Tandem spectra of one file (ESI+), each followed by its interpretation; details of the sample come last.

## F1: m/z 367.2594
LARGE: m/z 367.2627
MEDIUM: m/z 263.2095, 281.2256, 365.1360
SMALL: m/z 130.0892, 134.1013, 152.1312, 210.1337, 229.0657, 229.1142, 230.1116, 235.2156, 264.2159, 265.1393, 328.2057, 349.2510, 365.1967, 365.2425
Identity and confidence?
Precursor loses C5H8O4 to 235.2156. Formula: undetermined. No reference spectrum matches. Observed at 3.2 min.

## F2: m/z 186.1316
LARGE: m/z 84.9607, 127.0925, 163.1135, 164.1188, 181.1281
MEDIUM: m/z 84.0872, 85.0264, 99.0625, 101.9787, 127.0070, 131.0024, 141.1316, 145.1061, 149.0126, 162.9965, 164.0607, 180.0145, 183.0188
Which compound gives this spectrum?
Formula: undetermined. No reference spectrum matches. Observed at 3.3 min.

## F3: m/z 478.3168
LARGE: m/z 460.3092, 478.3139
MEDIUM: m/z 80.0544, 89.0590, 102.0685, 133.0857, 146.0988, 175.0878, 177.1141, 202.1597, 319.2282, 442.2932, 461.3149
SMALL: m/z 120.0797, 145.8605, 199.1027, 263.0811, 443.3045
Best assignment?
Tentative composition C27H44NO6+. Observed at 3.3 min.

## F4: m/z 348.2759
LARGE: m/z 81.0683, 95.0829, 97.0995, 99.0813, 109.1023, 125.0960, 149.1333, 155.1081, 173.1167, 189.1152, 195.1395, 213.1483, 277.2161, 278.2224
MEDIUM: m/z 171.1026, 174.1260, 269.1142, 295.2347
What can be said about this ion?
Likely formula C18H34O5 ([M+NH4]+, ion C18H38NO5+). Observed at 3.5 min.

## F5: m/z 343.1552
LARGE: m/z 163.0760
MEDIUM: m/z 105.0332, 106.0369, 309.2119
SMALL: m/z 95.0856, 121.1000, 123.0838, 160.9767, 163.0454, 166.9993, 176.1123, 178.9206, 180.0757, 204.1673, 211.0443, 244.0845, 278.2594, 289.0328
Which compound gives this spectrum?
[M+H]+ of C20H22O5; probably Di(propylene glycol) dibenzoate, CC(COCC(C)OC(=O)c1ccccc1)OC(=O)c1ccccc1 or a near isomer. Likely class: Benzene and substituted derivatives. Observed at 3.7 min.
Candidates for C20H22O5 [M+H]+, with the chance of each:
Di(propylene glycol) dibenzoate, CC(COCC(C)OC(=O)c1ccccc1)OC(=O)c1ccccc1: 43%
3-(3-benzoyloxypropoxy)propyl benzoate, O=C(OCCCOCCCOC(=O)c1ccccc1)c1ccccc1: 7%
2-(2-benzoyloxypropoxy)propyl benzoate, CC(COC(=O)c1ccccc1)OCC(C)OC(=O)c1ccccc1: 5%
none of these: 45%
Peaks:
95.0856 = C7H11+
105.0332 = C7H5O+
163.0760 = C10H11O2+

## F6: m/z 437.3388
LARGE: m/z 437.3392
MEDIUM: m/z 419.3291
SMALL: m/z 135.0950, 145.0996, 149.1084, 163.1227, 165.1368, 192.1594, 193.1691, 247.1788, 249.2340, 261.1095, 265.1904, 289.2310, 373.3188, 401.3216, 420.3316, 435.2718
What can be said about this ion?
Tentative composition C25H45N2O4+. Observed at 3.8 min.
Peaks:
149.1084 = C9H13N2+
163.1227 = C10H15N2+
192.1594 = C9H22NO3+
193.1691 = C12H21N2+
249.2340 = C16H29N2+
265.1904 = C15H25N2O2+
419.3291 = C25H43N2O3+
437.3392 = C25H45N2O4+ (precursor)

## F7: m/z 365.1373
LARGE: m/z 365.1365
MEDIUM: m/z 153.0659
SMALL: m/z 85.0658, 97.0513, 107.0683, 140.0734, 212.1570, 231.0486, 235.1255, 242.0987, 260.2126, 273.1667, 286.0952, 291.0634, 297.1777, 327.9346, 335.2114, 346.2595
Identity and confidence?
Tentative composition C20H22NaO5+. A better scan would help confirm this. Observed at 4.0 min.

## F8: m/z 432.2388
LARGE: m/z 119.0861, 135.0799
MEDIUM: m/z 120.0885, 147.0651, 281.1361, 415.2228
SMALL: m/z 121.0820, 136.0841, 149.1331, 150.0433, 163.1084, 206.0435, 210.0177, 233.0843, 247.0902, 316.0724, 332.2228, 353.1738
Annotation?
Composition C24H34NO6+; not identified further. A better scan would help confirm this. Observed at 4.5 min.
Peaks:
119.0861 = C9H11+
135.0799 = C9H11O+
147.0651 = C6H11O4+
149.1331 = C11H17+
332.2228 = C20H30NO3+
353.1738 = C22H25O4+

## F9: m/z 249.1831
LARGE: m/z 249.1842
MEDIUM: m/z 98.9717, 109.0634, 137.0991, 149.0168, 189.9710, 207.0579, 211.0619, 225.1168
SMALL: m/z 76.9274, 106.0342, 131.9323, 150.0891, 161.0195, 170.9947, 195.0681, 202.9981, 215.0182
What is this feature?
Tentative composition C14H26NaO2+. This ion alone may not settle the call. Observed at 4.5 min.

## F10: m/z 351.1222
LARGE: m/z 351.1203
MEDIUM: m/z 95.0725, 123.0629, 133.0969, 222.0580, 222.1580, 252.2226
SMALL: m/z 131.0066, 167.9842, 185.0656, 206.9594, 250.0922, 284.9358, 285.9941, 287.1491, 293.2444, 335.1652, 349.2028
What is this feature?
Composition C19H20NaO5+; not identified further. This ion alone may not settle the call. Observed at 5.0 min.

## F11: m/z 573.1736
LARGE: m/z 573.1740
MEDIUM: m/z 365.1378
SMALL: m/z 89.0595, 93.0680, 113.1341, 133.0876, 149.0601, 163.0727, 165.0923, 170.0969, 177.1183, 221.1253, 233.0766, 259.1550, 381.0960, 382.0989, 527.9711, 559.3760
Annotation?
Composition C30H30NaO10+; not identified further. This ion alone may not settle the call. Observed at 5.4 min.

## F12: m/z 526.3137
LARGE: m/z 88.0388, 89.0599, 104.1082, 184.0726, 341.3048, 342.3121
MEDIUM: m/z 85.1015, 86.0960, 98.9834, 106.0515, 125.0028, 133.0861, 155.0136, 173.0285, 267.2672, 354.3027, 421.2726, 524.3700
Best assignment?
Tentatively the lipid LPS 18:0 (C24H48NO9P, [M+H]+). Observed at 5.8 min.
Peaks:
85.1015 = C6H13+
86.0960 = C5H12N+
88.0388 = C3H6NO2+
89.0599 = C4H9O2+
98.9834 = H4O4P+
133.0861 = C6H13O3+
184.0726 = C5H15NO4P+
267.2672 = C18H35O+
341.3048 = C21H41O3+
354.3027 = C21H40NO3+
421.2726 = C21H42O6P+

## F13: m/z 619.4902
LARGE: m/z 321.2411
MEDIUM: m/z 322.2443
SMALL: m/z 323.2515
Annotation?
Tentative composition C36H68NaO6+. Observed at 6.1 min.

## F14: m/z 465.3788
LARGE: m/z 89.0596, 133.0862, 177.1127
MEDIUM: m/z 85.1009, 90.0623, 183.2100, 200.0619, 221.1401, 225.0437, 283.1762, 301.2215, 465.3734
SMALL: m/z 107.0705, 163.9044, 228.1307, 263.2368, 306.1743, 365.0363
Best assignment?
Tentative composition C25H53O7+. Observed at 6.4 min.
Candidates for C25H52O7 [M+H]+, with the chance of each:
CCCCCCCCCCCCCOCCOCCOCCOCCOCCOCCO: 34%
none of these: 66%
Peaks:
85.1009 = C6H13+
107.0705 = C4H11O3+
183.2100 = C13H27+
283.1762 = C12H27O7+

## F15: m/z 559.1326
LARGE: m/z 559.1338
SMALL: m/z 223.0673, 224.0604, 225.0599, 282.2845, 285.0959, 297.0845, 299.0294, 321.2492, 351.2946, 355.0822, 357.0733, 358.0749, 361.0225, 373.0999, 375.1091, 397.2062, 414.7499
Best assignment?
Formula: undetermined. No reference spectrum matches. Observed at 7.3 min.

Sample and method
Source: Homo sapiens
MS platform: maXis
Run details: material: stool; extract: 90% ethanol; cesarean delivery: No; clinical group: rotavirus vaccine responder; treatment: antibiotic use: <6 months
Dataset: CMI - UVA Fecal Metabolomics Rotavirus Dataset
Tags: CMI, GNPS, Fecal, Metabolomics
